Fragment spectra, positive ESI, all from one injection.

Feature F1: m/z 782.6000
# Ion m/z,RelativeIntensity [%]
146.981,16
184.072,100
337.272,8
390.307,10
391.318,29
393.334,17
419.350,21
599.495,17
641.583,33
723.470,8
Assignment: Best ion formula, uncertain: C45H85NO7P+. This scan alone may not settle the call. Confidence 0.76. tR 60.2 min.
Peaks:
184.072 = C5H15NO4P+
337.272 = C21H37O3+
391.318 = C25H43O3+
393.334 = C25H45O3+
419.350 = C27H47O3+
641.583 = C43H77O3+

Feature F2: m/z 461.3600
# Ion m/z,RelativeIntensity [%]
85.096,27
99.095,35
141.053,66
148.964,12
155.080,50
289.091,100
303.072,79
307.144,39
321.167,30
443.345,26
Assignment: Ion formula C29H49O4+; adduct and structure open. This scan alone may not settle the call. Much of the strong signal is not assigned to this ion. tR 60.1 min.

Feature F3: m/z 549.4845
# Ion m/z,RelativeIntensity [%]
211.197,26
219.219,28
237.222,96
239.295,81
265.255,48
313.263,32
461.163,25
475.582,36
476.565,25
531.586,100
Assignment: Best ion formula, uncertain: C35H65O4+. tR 61.0 min.

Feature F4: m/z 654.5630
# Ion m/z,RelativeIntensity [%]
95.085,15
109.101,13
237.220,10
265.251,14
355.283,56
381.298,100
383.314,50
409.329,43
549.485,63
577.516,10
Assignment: Best ion formula, uncertain: C39H76NO6+. tR 60.8 min.
Peaks:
95.085 = C7H11+
109.101 = C8H13+
237.220 = C16H29O+
265.251 = C18H33O+
355.283 = C21H39O4+
381.298 = C23H41O4+
383.314 = C23H43O4+
409.329 = C25H45O4+
549.485 = C35H65O4+
577.516 = C37H69O4+ (loss of C2H7NO2)

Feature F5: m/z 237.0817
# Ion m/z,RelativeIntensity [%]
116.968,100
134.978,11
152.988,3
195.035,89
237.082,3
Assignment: Likely calcium adduct ion: CaC8H21O3S+. Confidence 0.93. tR 60.9 min.

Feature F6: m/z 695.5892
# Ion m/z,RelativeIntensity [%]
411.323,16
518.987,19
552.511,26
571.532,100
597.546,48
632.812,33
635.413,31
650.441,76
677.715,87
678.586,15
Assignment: Best ion formula, uncertain: C41H79N2O6+. Another ion of the same compound would help confirm this. tR 60.8 min.

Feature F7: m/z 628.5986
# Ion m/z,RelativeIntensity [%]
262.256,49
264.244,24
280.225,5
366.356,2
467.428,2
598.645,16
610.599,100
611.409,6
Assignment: Ion formula C42H78NO2+; adduct and structure open. This scan alone may not settle the call. Much of the strong signal is not assigned to this ion. tR 59.9 min.

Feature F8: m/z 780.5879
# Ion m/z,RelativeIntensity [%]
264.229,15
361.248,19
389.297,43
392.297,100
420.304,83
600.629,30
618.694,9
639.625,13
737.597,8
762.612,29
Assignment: Best ion formula, uncertain: C45H83NO7P+. This scan alone may not settle the call. tR 60.7 min.

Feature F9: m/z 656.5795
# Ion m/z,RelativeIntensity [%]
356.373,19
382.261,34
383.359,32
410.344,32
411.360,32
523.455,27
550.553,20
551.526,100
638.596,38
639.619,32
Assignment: Best ion formula, uncertain: C39H78NO6+. tR 60.7 min.

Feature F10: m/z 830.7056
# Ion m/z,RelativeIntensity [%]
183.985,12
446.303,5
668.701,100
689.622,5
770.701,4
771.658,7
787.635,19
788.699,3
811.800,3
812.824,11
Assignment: Probably SM 42:2;O2, C47H93N2O6P, as [M+NH4]+. Another ion of the same compound would help confirm this. Confidence 0.81. tR 60.6 min.
Peaks:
668.701 = C42H90N3O2+
771.658 = C46H92O6P+ (loss of CH5N3)

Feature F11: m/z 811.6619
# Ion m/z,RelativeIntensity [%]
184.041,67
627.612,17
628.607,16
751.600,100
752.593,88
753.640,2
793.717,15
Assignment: A weak lead: SM 42:3;O2, C47H91N2O6P, [M+H]+. Another ion of the same compound would help confirm this. Confidence 0.58. tR 60.0 min.
Peaks:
751.600 = C45H84O6P+ (loss of C2H8N2)
752.593 = C44H83NO6P+ (loss of C3H9N)

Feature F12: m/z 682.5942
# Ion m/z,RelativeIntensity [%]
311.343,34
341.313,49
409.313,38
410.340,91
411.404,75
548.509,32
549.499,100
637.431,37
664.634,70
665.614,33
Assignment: Best ion formula, uncertain: C41H80NO6+. This scan alone may not settle the call. tR 60.8 min.

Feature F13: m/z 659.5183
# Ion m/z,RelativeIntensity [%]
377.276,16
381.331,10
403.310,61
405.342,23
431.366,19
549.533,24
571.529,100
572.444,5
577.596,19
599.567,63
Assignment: Ion formula C39H72NaO6+; adduct and structure open. This scan alone may not settle the call. tR 60.9 min.

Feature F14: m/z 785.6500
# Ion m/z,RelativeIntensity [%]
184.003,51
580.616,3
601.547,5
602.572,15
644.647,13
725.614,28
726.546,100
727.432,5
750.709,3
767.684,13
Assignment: Best ion formula, uncertain: C45H90N2O6P+. This scan alone may not settle the call. Much of the strong signal is not assigned to this ion. tR 60.0 min.

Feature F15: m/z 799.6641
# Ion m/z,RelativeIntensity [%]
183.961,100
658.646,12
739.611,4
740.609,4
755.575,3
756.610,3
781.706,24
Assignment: Best ion formula, uncertain: C46H92N2O6P+. This scan alone may not settle the call. Much of the strong signal is not assigned to this ion. tR 60.1 min.

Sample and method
Source: Mus musculus
Instrument: LTQ Orbitrap Velos
Study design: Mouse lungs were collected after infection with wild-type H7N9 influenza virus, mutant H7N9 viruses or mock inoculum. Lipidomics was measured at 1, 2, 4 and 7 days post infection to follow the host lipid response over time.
Run details: material: lung; method: lipidomics LC-MS/MS positive mode, LTQ Orbitrap Velos; time: 1 days
Data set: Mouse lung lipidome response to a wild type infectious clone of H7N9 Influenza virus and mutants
